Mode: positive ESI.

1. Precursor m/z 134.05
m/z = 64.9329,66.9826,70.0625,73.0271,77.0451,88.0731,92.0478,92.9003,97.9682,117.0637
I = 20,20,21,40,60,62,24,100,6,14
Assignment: Reads as inorganic or metal-containing ion. A better scan would help confirm this. (p = 0.78). RT 7.4 min.

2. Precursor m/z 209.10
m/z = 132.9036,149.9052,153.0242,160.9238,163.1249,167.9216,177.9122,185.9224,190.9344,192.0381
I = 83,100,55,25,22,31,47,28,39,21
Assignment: Reads as inorganic or metal-containing ion. A better scan would help confirm this. (p = 0.78). RT 7.4 min.

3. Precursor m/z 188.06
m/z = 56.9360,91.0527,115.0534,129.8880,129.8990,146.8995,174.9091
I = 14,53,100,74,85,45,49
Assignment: Reads as inorganic or metal-containing ion. A better scan would help confirm this. (p = 0.78). RT 7.4 min.

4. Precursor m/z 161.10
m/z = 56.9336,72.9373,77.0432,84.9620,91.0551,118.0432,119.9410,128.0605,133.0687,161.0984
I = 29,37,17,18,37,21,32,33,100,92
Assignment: Reads as inorganic or metal-containing ion. A better scan would help confirm this. (p = 0.78). RT 7.4 min.

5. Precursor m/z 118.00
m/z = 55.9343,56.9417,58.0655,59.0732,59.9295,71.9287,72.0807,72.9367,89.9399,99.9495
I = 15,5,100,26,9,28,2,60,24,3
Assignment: Reads as inorganic or metal-containing ion. (p = 0.80). RT 7.4 min.

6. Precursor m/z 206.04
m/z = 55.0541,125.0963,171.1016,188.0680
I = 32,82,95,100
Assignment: Reads as inorganic or metal-containing ion. A better scan would help confirm this. (p = 0.78). RT 7.4 min.

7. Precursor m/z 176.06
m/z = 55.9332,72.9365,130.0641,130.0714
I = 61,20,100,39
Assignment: Reads as inorganic or metal-containing ion. A better scan would help confirm this. (p = 0.78). RT 7.4 min.

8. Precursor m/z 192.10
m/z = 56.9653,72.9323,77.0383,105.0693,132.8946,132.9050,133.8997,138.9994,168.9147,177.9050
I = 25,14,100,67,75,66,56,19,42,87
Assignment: Reads as inorganic or metal-containing ion. A better scan would help confirm this. (p = 0.78). RT 7.4 min.

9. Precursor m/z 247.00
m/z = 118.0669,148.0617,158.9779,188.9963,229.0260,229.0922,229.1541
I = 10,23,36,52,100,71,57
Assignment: Reads as inorganic or metal-containing ion. A better scan would help confirm this. (p = 0.78). RT 7.4 min.

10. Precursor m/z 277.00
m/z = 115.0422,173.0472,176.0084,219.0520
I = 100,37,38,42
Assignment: Reads as inorganic or metal-containing ion. A better scan would help confirm this. (p = 0.78). RT 7.4 min.

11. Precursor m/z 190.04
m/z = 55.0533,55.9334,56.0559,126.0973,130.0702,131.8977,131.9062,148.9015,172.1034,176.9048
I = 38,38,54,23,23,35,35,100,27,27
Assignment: Reads as inorganic or metal-containing ion. A better scan would help confirm this. (p = 0.78). RT 7.4 min.

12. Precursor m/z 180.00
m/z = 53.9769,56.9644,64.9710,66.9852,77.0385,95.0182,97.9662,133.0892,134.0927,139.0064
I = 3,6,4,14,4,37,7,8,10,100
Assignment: Reads as calcium adduct ion (CaC6H8N2S+). (p = 0.60). RT 7.4 min.

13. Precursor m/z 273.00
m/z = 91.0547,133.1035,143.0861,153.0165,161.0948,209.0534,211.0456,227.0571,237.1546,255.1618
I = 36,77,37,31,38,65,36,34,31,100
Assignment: Not annotated. RT 7.4 min.

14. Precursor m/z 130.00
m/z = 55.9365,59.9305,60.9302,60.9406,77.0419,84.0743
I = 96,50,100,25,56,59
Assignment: Reads as inorganic or metal-containing ion. A better scan would help confirm this. (p = 0.78). RT 7.4 min.

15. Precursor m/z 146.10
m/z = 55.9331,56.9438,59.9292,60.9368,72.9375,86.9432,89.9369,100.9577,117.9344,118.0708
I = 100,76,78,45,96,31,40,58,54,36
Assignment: Reads as inorganic or metal-containing ion. (p = 0.80). RT 7.4 min.

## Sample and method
Organism: Mus musculus
Mass spectrometer: ABI Sciex 5600 TripleTOF
Study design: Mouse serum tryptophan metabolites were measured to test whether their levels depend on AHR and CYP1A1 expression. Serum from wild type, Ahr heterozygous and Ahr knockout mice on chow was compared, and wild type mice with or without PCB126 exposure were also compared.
This injection: genotype: Ahr knockout (Ahr-/-); treatment: none (chow diet); material: serum; chromatography: Reversed phase; ACQUITY UPLC BEH C18 (100 x 2.1mm,1.7um)
Title: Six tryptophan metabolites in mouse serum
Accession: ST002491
